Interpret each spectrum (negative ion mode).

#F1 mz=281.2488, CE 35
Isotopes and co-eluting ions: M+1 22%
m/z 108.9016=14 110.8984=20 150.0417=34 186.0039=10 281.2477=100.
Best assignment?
Ion formula probably C18H33O2-. A better scan would help confirm this. Observed at 4.5 min.

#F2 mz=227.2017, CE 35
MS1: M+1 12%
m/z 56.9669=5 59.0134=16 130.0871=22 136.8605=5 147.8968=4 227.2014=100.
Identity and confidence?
Ion formula probably C14H27O2-. Observed at 4.5 min.

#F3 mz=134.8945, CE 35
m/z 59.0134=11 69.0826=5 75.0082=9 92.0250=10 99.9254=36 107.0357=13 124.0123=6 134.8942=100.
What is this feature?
No annotation. Observed at 4.5 min.

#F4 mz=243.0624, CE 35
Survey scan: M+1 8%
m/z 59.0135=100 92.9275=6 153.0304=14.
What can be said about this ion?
[M-H]- of C9H12N2O6; best candidate, uncertain: Pseudouridine, O=c1[nH]cc(C2OC(CO)C(O)C2O)c(=O)[nH]1. Observed at 4.5 min.
Peak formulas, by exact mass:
  59.0135: C2H3O2- (loss of C7H8N2O4)
  153.0304: C6H5N2O3- (loss of C3H6O3)
Chance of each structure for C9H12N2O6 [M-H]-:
  Pseudouridine, O=c1[nH]cc(C2OC(CO)C(O)C2O)c(=O)[nH]1, p=0.60
  O=c1cc(C2OC(CO)C(O)C2O)[nH]c(=O)[nH]1, p=0.04
  something else, p=0.36

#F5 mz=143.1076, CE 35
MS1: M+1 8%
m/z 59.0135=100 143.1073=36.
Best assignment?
Ion C8H15O2-, likely [M-H]- of C8H16O2; structure open. Observed at 4.5 min.
Peak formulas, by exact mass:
  59.0135: C2H3O2- (loss of C6H12)
  143.1073: C8H15O2- precursor
Chance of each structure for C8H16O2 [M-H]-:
  Hexyl acetate, CCCCCCOC(C)=O, p=0.25
  something else, p=0.75

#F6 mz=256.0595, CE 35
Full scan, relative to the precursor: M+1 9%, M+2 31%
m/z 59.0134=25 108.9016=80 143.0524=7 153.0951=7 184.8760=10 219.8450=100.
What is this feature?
Reads as inorganic or metal-containing ion. Observed at 4.5 min.

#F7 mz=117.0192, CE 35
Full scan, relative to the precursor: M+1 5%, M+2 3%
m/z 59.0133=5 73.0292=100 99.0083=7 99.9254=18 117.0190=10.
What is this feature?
Likely Succinic acid, O=C(O)CCC(=O)O (C4H6O4, [M-H]-). Observed at 4.5 min.
Peak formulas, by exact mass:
  59.0133: C2H3O2- acetate or sugar cross-ring ion
  73.0292: C3H5O2- (loss of CO2)
  99.0083: C4H3O3- (loss of H2O)
  117.0190: C4H5O4- precursor
Chance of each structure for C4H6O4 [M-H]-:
  Succinic acid, O=C(O)CCC(=O)O, p=0.75
  something else, p=0.25

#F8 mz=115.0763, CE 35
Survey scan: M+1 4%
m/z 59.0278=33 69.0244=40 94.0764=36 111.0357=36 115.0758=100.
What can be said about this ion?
Ion formula probably C6H11O2-. A better scan would help confirm this. Much of the strong signal is not assigned to this ion. Observed at 4.5 min.

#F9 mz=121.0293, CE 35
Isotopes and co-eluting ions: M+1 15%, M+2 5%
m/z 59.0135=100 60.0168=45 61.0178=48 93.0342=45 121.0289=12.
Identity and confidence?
Ion C7H5O2-, likely [M-H]- of C7H6O2; structure open. Observed at 4.5 min.

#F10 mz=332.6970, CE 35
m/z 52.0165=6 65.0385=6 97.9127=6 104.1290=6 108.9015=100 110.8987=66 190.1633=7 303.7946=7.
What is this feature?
Reads as inorganic or metal-containing ion. Observed at 4.5 min.

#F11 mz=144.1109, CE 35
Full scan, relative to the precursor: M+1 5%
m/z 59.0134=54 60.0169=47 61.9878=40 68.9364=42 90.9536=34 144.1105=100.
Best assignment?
The ion is C8H15O2-. What was isolated is the M+1 isotope of that ion. Observed at 4.5 min.

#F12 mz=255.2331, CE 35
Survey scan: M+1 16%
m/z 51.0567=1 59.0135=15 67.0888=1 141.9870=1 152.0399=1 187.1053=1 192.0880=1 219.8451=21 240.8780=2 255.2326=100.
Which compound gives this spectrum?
Ion formula probably C16H31O2-. Observed at 4.6 min.

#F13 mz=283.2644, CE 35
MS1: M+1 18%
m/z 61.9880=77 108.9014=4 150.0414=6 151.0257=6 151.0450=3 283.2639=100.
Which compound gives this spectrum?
The ion is C18H35O2-. Observed at 4.6 min.

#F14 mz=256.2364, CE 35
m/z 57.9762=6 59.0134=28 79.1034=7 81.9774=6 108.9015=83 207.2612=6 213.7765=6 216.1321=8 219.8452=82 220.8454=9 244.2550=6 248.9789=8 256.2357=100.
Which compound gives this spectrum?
The ion is C16H31O2-. What was isolated is the M+1 isotope of that ion. The spectrum may be mixed. Observed at 4.6 min.

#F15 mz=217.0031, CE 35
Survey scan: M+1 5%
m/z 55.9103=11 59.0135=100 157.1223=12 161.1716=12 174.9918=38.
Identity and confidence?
Precursor loses C2H2O to 174.9918. Observed at 4.6 min.

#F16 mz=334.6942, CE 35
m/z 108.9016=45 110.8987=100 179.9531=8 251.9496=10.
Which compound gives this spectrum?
Reads as inorganic or metal-containing ion. Observed at 4.6 min.

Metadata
Sample origin: Vibrio cholerae
Instrument: Thermo Fusion Orbitrap
Sample metadata: method: hilic neg; strain: N16961 background; material: bacterial cells; sample source: Bacterial origin; factor: mutanat
Study: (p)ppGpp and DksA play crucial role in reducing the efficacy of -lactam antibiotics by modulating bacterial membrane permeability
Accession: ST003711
